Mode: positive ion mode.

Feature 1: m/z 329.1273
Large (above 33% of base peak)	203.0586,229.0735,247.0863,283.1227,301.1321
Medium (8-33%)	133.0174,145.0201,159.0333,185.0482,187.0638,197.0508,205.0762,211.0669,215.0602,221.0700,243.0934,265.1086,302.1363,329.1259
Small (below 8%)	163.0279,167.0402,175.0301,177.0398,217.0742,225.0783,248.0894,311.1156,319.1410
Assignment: Reads as metal adduct ion. Estimated probability 0.79. Eluted at 3.4 min.

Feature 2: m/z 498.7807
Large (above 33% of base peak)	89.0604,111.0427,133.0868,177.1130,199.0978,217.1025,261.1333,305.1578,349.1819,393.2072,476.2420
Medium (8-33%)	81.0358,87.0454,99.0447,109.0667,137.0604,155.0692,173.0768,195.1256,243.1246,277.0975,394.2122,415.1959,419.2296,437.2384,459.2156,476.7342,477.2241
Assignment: Fragments with one fitting formula: 137.0604 C8H9O2+, 99.0447 C5H7O2+, 89.0604 C4H9O2+. Often a marker: 89.0604 (polyethylene glycol unit); isomers are possible. Eluted at 3.6 min.

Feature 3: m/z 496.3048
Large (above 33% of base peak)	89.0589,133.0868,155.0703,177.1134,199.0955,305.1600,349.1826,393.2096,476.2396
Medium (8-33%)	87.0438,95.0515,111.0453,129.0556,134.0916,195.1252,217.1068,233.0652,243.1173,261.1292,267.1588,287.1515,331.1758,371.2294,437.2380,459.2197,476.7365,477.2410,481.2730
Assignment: Fragments with one fitting formula: 155.0703 C8H11O3+, 87.0438 C4H7O2+. Eluted at 3.6 min.

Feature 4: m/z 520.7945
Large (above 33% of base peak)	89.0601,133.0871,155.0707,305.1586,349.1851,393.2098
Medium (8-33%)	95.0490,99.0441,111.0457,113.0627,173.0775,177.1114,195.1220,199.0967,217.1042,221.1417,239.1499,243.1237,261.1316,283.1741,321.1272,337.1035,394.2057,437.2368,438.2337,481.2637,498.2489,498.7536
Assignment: Fragments with one fitting formula: 155.0707 C8H11O3+, 99.0441 C5H7O2+, 95.0490 C6H7O+, 89.0601 C4H9O2+. Often a marker: 89.0601 (polyethylene glycol unit); isomers are possible. Eluted at 3.6 min.

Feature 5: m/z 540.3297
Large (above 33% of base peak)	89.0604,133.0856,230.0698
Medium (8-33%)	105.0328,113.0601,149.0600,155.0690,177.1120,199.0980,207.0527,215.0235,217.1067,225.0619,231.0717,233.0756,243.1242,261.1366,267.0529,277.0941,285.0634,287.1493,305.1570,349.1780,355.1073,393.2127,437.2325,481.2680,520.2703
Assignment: Fragments with one fitting formula: 113.0601 C6H9O2+, 89.0604 C4H9O2+. Often a marker: 89.0604 (polyethylene glycol unit); isomers are possible. Eluted at 3.7 min.

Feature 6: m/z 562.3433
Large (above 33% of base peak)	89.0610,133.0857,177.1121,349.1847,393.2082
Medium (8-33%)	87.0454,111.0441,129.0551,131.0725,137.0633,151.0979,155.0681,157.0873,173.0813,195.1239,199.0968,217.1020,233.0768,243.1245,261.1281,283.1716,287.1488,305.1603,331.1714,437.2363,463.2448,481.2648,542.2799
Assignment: Ion formula probably C24H52NO13+. The call may need more than this one scan. Eluted at 3.8 min.

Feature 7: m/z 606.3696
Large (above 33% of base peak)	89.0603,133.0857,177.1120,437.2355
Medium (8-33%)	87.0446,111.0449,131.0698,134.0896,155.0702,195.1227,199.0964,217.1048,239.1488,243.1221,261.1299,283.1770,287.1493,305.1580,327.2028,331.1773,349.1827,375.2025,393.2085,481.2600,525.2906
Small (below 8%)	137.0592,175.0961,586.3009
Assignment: Fragments with one fitting formula: 155.0702 C8H11O3+, 111.0449 C6H7O2+, 89.0603 C4H9O2+, 87.0446 C4H7O2+. Often a marker: 89.0603 (polyethylene glycol unit); isomers are possible. Eluted at 3.8 min.

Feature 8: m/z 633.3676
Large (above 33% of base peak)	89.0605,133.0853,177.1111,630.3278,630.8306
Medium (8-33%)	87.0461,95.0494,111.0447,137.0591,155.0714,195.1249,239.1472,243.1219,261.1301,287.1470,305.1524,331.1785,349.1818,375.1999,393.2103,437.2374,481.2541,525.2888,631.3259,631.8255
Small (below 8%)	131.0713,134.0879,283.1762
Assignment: Fragments with one fitting formula: 111.0447 C6H7O2+, 95.0494 C6H7O+, 89.0605 C4H9O2+. Often a marker: 89.0605 (polyethylene glycol unit); isomers are possible. Eluted at 3.9 min.

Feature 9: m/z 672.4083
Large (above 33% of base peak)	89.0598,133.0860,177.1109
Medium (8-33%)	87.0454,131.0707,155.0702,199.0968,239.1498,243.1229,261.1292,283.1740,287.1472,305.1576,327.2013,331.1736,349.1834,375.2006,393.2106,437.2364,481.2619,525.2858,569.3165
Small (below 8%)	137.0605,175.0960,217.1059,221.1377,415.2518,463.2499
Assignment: Fragments with one fitting formula: 155.0702 C8H11O3+, 137.0605 C8H9O2+, 133.0860 C6H13O3+, 131.0707 C6H11O3+, 89.0598 C4H9O2+. Often a marker: 133.0860 (polyethylene glycol unit), 89.0598 (polyethylene glycol unit); isomers are possible. Eluted at 3.9 min.

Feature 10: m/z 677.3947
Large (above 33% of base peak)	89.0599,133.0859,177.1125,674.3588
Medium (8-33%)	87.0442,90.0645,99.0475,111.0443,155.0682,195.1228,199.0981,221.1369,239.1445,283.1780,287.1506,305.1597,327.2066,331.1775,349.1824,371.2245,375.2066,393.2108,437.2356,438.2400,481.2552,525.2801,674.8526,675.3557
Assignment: Fragments with one fitting formula: 133.0859 C6H13O3+, 111.0443 C6H7O2+, 89.0599 C4H9O2+, 87.0442 C4H7O2+. Often a marker: 133.0859 (polyethylene glycol unit), 89.0599 (polyethylene glycol unit); isomers are possible. Eluted at 4.0 min.

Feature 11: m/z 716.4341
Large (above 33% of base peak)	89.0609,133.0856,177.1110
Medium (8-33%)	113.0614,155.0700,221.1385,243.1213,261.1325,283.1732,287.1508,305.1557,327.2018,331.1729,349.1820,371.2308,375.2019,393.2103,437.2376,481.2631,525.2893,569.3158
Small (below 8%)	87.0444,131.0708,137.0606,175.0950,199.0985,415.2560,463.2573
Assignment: Fragments with one fitting formula: 131.0708 C6H11O3+, 87.0444 C4H7O2+. Eluted at 4.0 min.

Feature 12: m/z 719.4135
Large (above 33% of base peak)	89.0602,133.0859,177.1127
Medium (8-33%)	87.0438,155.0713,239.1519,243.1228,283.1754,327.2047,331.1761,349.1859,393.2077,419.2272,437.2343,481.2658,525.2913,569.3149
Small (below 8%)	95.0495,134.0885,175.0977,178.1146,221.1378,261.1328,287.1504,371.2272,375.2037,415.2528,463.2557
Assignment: Fragments with one fitting formula: 133.0859 C6H13O3+, 95.0495 C6H7O+, 89.0602 C4H9O2+, 87.0438 C4H7O2+. Often a marker: 133.0859 (polyethylene glycol unit), 89.0602 (polyethylene glycol unit); isomers are possible. Eluted at 4.0 min.

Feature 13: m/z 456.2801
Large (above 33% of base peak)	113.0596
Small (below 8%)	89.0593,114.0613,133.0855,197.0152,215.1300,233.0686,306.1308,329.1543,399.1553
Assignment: Fragments with one fitting formula: 113.0596 C6H9O2+, 89.0593 C4H9O2+. Eluted at 4.0 min.

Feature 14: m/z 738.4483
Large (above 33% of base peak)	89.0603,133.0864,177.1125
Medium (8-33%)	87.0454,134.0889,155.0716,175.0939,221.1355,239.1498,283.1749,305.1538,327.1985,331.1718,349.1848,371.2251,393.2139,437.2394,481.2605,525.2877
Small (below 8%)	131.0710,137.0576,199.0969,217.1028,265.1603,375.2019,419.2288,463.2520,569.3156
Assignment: Fragments with one fitting formula: 133.0864 C6H13O3+, 131.0710 C6H11O3+, 89.0603 C4H9O2+. Often a marker: 133.0864 (polyethylene glycol unit), 89.0603 (polyethylene glycol unit); isomers are possible. Eluted at 4.0 min.

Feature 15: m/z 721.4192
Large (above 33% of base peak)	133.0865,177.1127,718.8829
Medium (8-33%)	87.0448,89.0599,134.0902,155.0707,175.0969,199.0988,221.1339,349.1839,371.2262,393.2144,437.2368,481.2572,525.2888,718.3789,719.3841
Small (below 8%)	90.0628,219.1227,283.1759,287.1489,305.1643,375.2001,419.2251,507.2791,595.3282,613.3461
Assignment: Fragments with one fitting formula: 155.0707 C8H11O3+, 133.0865 C6H13O3+, 89.0599 C4H9O2+, 87.0448 C4H7O2+. Often a marker: 133.0865 (polyethylene glycol unit), 89.0599 (polyethylene glycol unit); isomers are possible. Eluted at 4.0 min.

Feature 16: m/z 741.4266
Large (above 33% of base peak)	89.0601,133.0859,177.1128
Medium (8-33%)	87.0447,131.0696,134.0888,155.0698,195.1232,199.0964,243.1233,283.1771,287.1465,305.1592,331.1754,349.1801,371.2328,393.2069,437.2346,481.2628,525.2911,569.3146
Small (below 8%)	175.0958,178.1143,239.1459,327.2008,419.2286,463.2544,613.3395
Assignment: Fragments with one fitting formula: 133.0859 C6H13O3+, 89.0601 C4H9O2+, 87.0447 C4H7O2+. Often a marker: 133.0859 (polyethylene glycol unit), 89.0601 (polyethylene glycol unit); isomers are possible. Eluted at 4.0 min.

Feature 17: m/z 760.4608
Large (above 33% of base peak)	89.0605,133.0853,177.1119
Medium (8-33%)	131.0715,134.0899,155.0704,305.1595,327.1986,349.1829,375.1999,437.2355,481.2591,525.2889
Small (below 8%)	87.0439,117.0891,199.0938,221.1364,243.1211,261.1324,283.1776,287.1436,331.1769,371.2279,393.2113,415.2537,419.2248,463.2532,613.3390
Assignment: Fragments with one fitting formula: 155.0704 C8H11O3+, 89.0605 C4H9O2+, 87.0439 C4H7O2+. Often a marker: 89.0605 (polyethylene glycol unit); isomers are possible. Eluted at 4.0 min.

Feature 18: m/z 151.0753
Large (above 33% of base peak)	91.0553 [C7H7+ loss of C2H4O2],105.0698 [C8H9+ loss of CH2O2]
Medium (8-33%)	79.0542 [C6H7+ loss of C3H4O2],92.0614,95.0493 [C6H7O+ loss of C3H4O],103.0546 [C8H7+ loss of CH4O2],105.0453,107.0871,119.0603,133.0689
Small (below 8%)	65.0441,106.0391,108.0865,109.0646 [C7H9O+ loss of C2H2O],119.0112,120.0664,134.0674
Assignment: Ion formula probably C9H11O2+. The call may need more than this one scan. Estimated probability 0.54. Eluted at 4.4 min.

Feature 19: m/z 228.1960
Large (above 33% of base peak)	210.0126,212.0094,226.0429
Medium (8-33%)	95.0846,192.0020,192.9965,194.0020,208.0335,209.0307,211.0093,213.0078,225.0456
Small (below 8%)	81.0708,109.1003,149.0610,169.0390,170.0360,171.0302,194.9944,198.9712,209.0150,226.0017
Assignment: Ion formula probably C13H26NO2+. The call may need more than this one scan. Eluted at 5.0 min.

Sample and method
Organism: Leptospira
MS platform: maXis
Strain: Manilae
Medium: medium with vitamin B12
Method: C18 LC-MS/MS positive mode, maXis
Project: Leptospira-media-test
